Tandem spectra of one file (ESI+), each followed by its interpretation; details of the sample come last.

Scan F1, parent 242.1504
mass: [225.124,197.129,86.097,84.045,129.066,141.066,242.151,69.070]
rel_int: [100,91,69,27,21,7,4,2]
Fragments: 225.124 C11H17N2O3+, 197.129 C10H17N2O2+. [M+H]+ of C11H19N3O3; a weak lead is CC(C)CC1NC(=O)C(CCC(N)=O)NC1=O or something close to it. Retention 2.0 min.
Possible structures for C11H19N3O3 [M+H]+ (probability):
- CC(C)CC1NC(=O)C(CCC(N)=O)NC1=O: 0.64
- 3-(5-butan-2-yl-3,6-dioxopiperazin-2-yl)propanamide, CCC(C)C1NC(=O)C(CCC(N)=O)NC1=O (in silico): 0.03
- not listed: 0.33

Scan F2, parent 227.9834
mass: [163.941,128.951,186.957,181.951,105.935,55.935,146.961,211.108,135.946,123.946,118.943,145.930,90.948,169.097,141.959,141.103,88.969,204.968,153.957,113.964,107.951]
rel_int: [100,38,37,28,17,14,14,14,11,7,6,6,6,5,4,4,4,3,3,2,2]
Likely inorganic or metal-containing ion. Retention 1.9 min.

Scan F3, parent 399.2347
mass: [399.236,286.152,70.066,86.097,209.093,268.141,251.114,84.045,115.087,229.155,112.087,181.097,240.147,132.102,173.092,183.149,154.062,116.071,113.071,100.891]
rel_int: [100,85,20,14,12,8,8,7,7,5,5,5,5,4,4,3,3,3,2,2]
Probably not a sample metabolite as such: magnesium adduct ion, MgC18H35N2O6+. Retention 1.9 min.

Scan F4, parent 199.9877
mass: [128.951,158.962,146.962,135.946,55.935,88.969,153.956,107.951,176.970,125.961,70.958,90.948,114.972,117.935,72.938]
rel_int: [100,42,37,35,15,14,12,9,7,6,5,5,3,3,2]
Likely inorganic or metal-containing ion. Retention 1.9 min.

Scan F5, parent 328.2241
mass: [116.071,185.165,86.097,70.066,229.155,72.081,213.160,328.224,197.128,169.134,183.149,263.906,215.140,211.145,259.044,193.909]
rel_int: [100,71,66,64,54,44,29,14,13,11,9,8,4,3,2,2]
Peaks explained: 185.165 C10H21N2O+, 116.071 C5H10NO2+, 86.097 C5H12N+. [M+H]+ of C16H29N3O4; a weak lead is Leu-Val-Pro, CC(C)CC(N)C(=O)NC(C(=O)N1CCCC1C(=O)O)C(C)C or something close to it. Class: Carboxylic acids and derivatives. Retention 2.0 min.
Possible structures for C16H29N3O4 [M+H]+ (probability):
- Ile-Val-Pro, CCC(C)C(N)C(=O)NC(C(=O)N1CCCC1C(=O)O)C(C)C: 0.14
- Leu-Val-Pro, CC(C)CC(N)C(=O)NC(C(=O)N1CCCC1C(=O)O)C(C)C: 0.06
- Val-Ile-Pro, CCC(C)C(NC(=O)C(N)C(C)C)C(=O)N1CCCC1C(=O)O: 0.06
- not listed: 0.74

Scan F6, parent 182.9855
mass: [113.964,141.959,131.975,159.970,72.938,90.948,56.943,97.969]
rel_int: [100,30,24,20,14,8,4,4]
Likely inorganic or metal-containing ion. Retention 2.0 min.

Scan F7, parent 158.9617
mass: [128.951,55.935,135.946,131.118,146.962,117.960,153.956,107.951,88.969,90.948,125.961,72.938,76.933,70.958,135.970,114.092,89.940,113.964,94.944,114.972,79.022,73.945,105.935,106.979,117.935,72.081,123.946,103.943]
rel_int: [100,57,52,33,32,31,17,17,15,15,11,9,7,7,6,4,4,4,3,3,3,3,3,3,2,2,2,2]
Likely inorganic or metal-containing ion. Retention 1.9 min.

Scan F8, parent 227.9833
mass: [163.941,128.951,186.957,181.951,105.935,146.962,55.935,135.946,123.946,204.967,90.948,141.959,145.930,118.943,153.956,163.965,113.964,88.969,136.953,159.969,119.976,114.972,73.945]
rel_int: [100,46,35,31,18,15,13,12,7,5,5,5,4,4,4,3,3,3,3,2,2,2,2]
Likely inorganic or metal-containing ion. Retention 1.9 min.

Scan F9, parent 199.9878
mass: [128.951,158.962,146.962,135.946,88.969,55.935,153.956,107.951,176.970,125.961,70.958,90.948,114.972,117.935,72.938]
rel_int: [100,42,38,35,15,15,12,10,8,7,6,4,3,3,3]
Likely inorganic or metal-containing ion. Retention 2.0 min.

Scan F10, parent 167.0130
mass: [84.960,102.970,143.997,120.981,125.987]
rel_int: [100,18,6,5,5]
Probably not a sample metabolite as such: calcium adduct ion, CaC5H7N2O2+. Retention 1.9 min.

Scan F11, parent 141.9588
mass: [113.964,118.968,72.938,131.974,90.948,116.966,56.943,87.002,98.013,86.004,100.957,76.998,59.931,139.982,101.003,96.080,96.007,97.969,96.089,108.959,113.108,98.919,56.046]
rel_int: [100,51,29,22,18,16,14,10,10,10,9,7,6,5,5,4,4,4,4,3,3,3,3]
Likely inorganic or metal-containing ion. Retention 1.9 min.

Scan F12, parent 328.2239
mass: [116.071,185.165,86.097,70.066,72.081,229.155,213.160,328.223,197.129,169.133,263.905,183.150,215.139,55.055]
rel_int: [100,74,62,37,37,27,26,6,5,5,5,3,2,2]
Fragment formulas: 185.165 C10H21N2O+, 116.071 C5H10NO2+. [M+H]+ of C16H29N3O4; a weak lead is Leu-Val-Pro, CC(C)CC(N)C(=O)NC(C(=O)N1CCCC1C(=O)O)C(C)C or something close to it. Retention 1.9 min.
Possible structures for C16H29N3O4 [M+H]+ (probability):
- Ile-Val-Pro, CCC(C)C(N)C(=O)NC(C(=O)N1CCCC1C(=O)O)C(C)C: 0.10
- Val-Ile-Pro, CCC(C)C(NC(=O)C(N)C(C)C)C(=O)N1CCCC1C(=O)O: 0.08
- Leu-Val-Pro, CC(C)CC(N)C(=O)NC(C(=O)N1CCCC1C(=O)O)C(C)C: 0.06
- Val-Leu-Pro, CC(C)CC(NC(=O)C(N)C(C)C)C(=O)N1CCCC1C(=O)O: 0.04
- not listed: 0.72

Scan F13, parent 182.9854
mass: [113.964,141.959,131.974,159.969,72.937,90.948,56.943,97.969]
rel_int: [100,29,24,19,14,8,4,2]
Likely inorganic or metal-containing ion. Retention 1.9 min.

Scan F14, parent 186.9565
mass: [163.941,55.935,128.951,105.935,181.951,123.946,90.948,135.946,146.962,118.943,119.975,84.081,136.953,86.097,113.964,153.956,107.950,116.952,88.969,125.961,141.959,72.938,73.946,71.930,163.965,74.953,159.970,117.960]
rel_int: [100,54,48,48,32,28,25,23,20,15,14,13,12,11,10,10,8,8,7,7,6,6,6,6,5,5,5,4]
Likely inorganic or metal-containing ion. Retention 1.9 min.

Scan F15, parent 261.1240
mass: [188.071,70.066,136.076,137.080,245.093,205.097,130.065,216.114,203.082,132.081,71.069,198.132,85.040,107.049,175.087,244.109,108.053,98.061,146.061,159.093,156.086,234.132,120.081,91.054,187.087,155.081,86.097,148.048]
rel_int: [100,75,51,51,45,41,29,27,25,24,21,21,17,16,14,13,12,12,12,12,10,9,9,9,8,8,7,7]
Fragment formulas: 245.093 C13H13N2O3+, 188.071 C11H10NO2+, 136.076 C8H10NO+, 70.066 C4H8N+. Ion C14H17N2O3+, likely [M+H]+ of C14H16N2O3; structure open. Retention 1.9 min.
Possible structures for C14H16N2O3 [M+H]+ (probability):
- cyclo(tyrosyl-prolyl), O=C1NC(Cc2ccc(O)cc2)C(=O)N2CCCC12: 0.06
- 3-(1H-indol-3-yl)-2-(propanoylamino)propanoic acid, CCC(=O)NC(Cc1c[nH]c2ccccc12)C(=O)O (in silico): 0.05
- not listed: 0.89

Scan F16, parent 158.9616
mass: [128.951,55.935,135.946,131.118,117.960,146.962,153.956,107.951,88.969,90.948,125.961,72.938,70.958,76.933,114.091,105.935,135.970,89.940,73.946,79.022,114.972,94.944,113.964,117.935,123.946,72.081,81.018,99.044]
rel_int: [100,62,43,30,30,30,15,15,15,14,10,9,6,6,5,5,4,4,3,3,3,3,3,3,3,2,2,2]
Likely inorganic or metal-containing ion. Retention 1.8 min.

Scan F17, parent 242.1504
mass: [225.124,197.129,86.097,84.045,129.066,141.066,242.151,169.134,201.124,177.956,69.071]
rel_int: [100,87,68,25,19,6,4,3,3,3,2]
Peaks explained: 225.124 C11H17N2O3+, 197.129 C10H17N2O2+, 141.066 C6H9N2O2+, 129.066 C5H9N2O2+, 86.097 C5H12N+, 84.045 C4H6NO+. [M+H]+ of C11H19N3O3; a weak lead is CC(C)CC1NC(=O)C(CCC(N)=O)NC1=O or something close to it. Retention 1.9 min.
Possible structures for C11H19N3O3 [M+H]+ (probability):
- CC(C)CC1NC(=O)C(CCC(N)=O)NC1=O: 0.64
- 3-(5-butan-2-yl-3,6-dioxopiperazin-2-yl)propanamide, CCC(C)C1NC(=O)C(CCC(N)=O)NC1=O (in silico): 0.03
- not listed: 0.33

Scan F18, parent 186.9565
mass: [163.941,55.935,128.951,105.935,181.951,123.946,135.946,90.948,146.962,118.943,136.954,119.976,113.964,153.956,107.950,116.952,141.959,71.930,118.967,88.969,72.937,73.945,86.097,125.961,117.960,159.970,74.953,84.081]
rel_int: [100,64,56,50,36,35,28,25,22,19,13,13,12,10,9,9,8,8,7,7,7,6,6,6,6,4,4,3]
Likely inorganic or metal-containing ion. Retention 2.0 min.

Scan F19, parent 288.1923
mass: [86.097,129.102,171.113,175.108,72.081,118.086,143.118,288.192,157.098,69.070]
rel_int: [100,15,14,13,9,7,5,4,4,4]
[M+H]+ of C13H25N3O4; a weak lead is Ile-Gly-Val, CCC(C)C(N)C(=O)NCC(=O)NC(C(=O)O)C(C)C or something close to it. Retention 1.8 min.
Possible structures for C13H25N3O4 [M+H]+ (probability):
- Ile-Gly-Val, CCC(C)C(N)C(=O)NCC(=O)NC(C(=O)O)C(C)C: 0.57
- Leu-Gly-Val, CC(C)CC(N)C(=O)NCC(=O)NC(C(=O)O)C(C)C: 0.06
- not listed: 0.37

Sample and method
Sample origin: Lactobacillus reuteri
Acquired on: Q Exactive
Preparation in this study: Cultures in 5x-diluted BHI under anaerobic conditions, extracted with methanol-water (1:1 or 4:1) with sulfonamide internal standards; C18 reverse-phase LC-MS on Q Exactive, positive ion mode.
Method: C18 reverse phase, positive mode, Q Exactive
Setting: anaerobic culture
Extract: methanol-water (1:1)
Medium: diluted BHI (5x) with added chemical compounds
Time: 48 h
Project: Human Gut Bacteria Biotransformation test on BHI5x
